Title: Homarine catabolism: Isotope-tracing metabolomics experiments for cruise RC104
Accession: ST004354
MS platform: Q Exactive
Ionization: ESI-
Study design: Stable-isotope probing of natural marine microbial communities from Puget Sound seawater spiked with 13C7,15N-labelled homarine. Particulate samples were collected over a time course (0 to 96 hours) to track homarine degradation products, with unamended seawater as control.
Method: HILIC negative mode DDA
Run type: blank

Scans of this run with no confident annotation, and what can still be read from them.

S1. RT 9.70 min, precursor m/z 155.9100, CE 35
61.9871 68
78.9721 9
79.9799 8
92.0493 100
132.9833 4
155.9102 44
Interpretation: Reads as inorganic or metal-containing ion. Confidence 0.80. The spectrum may be mixed.

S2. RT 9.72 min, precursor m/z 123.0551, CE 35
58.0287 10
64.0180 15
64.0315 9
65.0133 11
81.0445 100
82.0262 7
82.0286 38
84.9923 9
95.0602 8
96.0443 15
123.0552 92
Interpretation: Mass differences fit HCN to 96.0443, C2H2O to 81.0445.

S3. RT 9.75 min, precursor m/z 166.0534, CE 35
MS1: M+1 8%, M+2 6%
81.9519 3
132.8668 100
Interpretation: Reads as inorganic or metal-containing ion. A better scan would help confirm this. Confidence 0.78.

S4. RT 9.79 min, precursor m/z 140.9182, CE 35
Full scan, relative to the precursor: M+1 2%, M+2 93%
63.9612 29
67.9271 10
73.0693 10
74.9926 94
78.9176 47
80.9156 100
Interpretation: Reads as inorganic or metal-containing ion. Confidence 0.80.

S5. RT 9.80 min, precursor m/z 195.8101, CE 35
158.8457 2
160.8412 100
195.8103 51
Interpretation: Reads as inorganic or metal-containing ion. A better scan would help confirm this. Confidence 0.78.

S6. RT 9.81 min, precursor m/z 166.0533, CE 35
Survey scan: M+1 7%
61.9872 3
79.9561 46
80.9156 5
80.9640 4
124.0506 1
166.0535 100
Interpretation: Reads as inorganic or metal-containing ion. A better scan would help confirm this. Confidence 0.78.

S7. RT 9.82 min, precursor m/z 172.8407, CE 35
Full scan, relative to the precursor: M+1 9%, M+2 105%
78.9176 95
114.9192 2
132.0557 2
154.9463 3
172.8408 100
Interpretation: Reads as inorganic or metal-containing ion. Confidence 0.80.

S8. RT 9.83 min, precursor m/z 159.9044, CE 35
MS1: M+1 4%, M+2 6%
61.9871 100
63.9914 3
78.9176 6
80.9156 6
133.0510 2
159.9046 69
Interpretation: Reads as inorganic or metal-containing ion. Confidence 0.80.
